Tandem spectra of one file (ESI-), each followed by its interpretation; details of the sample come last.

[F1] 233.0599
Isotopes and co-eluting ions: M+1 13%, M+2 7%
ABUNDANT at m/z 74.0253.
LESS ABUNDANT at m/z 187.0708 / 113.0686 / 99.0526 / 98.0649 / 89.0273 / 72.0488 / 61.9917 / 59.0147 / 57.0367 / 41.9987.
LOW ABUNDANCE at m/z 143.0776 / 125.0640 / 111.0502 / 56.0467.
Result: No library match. Tentative formulas, best first: C8H13N2O4S- (score 0.10, explains 46%). Small ions: 74.0253 C2H4NO2-, 59.0147 C2H3O2-. Possible markers: 74.0253 (glycinate). Retention time: 263 s.

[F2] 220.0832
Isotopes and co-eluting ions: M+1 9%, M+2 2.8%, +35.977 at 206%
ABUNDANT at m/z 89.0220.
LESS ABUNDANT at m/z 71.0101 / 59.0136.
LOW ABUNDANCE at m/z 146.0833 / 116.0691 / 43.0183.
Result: Best ion formula, uncertain: C8H14NO6-. Much of the strong signal is not assigned to this ion. Retention time: 263 s.

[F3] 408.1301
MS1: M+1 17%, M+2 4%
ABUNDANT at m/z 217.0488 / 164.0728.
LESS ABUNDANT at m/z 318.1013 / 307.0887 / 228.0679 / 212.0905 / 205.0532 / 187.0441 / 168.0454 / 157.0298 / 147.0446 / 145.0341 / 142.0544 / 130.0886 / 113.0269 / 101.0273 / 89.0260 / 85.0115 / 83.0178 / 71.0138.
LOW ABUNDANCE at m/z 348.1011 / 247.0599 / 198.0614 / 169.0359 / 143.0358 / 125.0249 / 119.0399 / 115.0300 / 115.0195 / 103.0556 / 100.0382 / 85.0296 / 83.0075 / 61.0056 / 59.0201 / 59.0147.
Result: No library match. Formula: undetermined. Losses from the precursor: C6H12O6 to 228.0679, C8H13NO5 to 205.0532. Small ions: 125.0249 C6H5O3-, 85.0296 C4H5O2-, 71.0138 C3H3O2-, 59.0147 C2H3O2-. Retention time: 261 s.

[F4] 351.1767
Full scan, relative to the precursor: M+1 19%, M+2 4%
ABUNDANT at m/z 130.0869 [C6H12NO2-].
LESS ABUNDANT at m/z 119.0352 [C4H7O4-] / 100.0409 [C4H6NO2-] / 59.0136 [C2H3O2-].
LOW ABUNDANCE at m/z 101.0243 [C4H5O3-] / 89.0233 [C3H5O3-] / 83.0125.
Result: Best ion formula, uncertain: C14H27N2O8-. Confidence 0.52. Retention time: 264 s.

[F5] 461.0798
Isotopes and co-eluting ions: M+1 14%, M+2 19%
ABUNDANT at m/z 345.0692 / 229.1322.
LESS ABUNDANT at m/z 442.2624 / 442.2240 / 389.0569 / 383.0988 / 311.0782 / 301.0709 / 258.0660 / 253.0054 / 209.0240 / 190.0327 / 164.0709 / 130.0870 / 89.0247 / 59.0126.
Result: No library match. Tentative formulas, best first: C15H17N4O13- (score 0.12, explains 89%). Small ions: 59.0126 C2H3O2-. Retention time: 263 s.

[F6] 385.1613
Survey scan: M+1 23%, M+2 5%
ABUNDANT at m/z 164.0710 [C9H10NO2-].
LESS ABUNDANT at m/z 147.0446 [C9H7O2-] / 119.0338 [C4H7O4-] / 59.0147 [C2H3O2-].
LOW ABUNDANCE at m/z 293.0237 / 142.0527 / 103.0570 / 101.0244 [C4H5O3-] / 100.0396 [C4H6NO2-] / 89.0234 [C3H5O3-] / 83.0165 / 72.0083 [C2H2NO2-] / 71.0209.
Result: Best ion formula, uncertain: C17H25N2O8-. Confidence 0.59. Retention time: 261 s.

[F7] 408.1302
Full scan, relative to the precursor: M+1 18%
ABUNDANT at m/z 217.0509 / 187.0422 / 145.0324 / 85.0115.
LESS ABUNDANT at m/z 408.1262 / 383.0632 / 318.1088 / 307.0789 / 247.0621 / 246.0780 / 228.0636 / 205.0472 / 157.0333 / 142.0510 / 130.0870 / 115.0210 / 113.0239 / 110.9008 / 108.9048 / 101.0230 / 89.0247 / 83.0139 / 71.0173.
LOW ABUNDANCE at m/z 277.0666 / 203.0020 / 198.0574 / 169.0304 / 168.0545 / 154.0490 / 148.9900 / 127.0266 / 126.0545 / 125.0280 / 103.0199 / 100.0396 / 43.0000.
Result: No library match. Tentative formulas, best first: C20H26NO4S2- (score 0.11, explains 85%). Losses from the precursor: C6H10O5 to 246.0780. Small ions: 113.0239 C5H5O3-, 83.0139 C4H3O2-. Retention time: 262 s.

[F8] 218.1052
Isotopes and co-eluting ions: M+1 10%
ABUNDANT at m/z 88.0410 [C3H6NO2- (C6H10O3 lost)] / 71.0492 [C4H7O- from *C(C)(C)CO] / 59.0136 [C2H3O2- acetate or sugar cross-ring ion].
LESS ABUNDANT at m/z 146.0850 / 116.0781 / 115.0254 / 99.0470 / 89.0193 / 87.0195 / 71.0172 / 60.0163 / 44.0138 [CH2NO- (C8H14O4 lost)] / 43.0183 [C2H3O- (C7H13NO4 lost)] / 41.9978 [CNO- cyanate].
Result: [M-H]- of C9H17NO5, probably pantothenic acid, CC(C)(CO)C(O)C(=O)NCCC(=O)O. A better scan would help confirm this. Confidence 0.71. Retention time: 263 s.
Possible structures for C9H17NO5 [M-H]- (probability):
- pantothenic acid, CC(C)(CO)C(O)C(=O)NCCC(=O)O 0.71
- 3-[(2,5-dihydroxy-4-methylpentanoyl)amino]propanoic acid, CC(CO)CC(O)C(=O)NCCC(=O)O 0.03
- none of these 0.26

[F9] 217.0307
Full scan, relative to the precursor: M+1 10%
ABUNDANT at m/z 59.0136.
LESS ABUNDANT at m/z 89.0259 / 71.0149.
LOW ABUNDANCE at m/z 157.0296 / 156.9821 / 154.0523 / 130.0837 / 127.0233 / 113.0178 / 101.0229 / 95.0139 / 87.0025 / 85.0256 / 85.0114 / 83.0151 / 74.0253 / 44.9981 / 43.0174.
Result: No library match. Formula: undetermined. Small ions: 71.0149 C3H3O2-, 59.0136 C2H3O2-, 43.0174 C2H3O-. Retention time: 263 s.

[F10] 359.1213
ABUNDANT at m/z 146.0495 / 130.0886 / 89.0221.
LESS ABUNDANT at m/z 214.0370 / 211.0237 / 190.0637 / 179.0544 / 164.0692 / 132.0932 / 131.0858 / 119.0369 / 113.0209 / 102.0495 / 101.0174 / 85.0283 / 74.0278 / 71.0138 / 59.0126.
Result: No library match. Formula: undetermined. Small ions: 71.0138 C3H3O2-, 59.0126 C2H3O2-. Retention time: 261 s.

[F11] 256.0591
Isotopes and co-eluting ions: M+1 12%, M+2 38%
ABUNDANT at m/z 100.0423 / 59.0147 [C2H3O2- (C6H12ClNO4 lost)].
LESS ABUNDANT at m/z 101.0257 / 89.0246 [C3H5O3- (C5H10ClNO3 lost)] / 71.0149 [C3H3O2- (C5H12ClNO4 lost)].
LOW ABUNDANCE at m/z 146.0816 / 142.0492 / 119.0337 [C4H7O4- (C4H8ClNO2 lost)] / 88.0436 / 83.0151 / 75.0017 / 58.0322 / 41.0021.
Result: Ion C8H15ClNO6-, likely [M+Cl]- of C8H15NO6; structure open. Likely class: Organooxygen compounds. Confidence 0.73. Retention time: 264 s.

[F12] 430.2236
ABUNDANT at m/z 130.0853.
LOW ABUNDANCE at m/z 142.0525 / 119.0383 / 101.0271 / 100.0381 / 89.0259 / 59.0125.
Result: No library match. Formula: undetermined. Retention time: 264 s.

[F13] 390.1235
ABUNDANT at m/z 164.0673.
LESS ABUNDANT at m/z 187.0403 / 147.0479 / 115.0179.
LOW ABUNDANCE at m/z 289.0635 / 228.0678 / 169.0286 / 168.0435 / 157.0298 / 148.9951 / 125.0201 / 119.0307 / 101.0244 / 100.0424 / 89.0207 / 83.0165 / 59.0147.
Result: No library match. Formula: undetermined. Small ions: 101.0244 C4H5O3-, 59.0147 C2H3O2-. Retention time: 263 s.

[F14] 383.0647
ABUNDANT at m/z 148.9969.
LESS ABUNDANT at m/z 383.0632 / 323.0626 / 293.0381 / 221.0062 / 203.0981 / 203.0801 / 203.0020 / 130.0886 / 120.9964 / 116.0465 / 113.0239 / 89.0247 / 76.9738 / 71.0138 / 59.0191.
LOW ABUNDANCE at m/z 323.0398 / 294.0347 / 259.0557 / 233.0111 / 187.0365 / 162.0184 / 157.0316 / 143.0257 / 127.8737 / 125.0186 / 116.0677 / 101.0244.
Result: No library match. Tentative formulas, best first: C15H16N2O8P- (score 0.33, explains 86%). Losses from the precursor: C6H12O6 to 203.0020. Small ions: 113.0239 C5H5O3-, 71.0138 C3H3O2-. Retention time: 262 s.

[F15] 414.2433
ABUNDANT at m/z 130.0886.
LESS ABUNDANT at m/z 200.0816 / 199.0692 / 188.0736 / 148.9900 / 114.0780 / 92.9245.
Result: Best ion formula, uncertain: C23H32N3O4-. A better scan would help confirm this. Retention time: 263 s.

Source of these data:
Source: Homo sapiens
Instrument: ABI Sciex 6600 TripleTOF
Preparation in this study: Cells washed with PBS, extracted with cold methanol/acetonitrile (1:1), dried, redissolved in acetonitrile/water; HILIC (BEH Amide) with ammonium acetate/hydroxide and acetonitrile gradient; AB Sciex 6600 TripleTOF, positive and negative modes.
Genotype: circLARP2 knockout
Material: Cultured cells
Strain: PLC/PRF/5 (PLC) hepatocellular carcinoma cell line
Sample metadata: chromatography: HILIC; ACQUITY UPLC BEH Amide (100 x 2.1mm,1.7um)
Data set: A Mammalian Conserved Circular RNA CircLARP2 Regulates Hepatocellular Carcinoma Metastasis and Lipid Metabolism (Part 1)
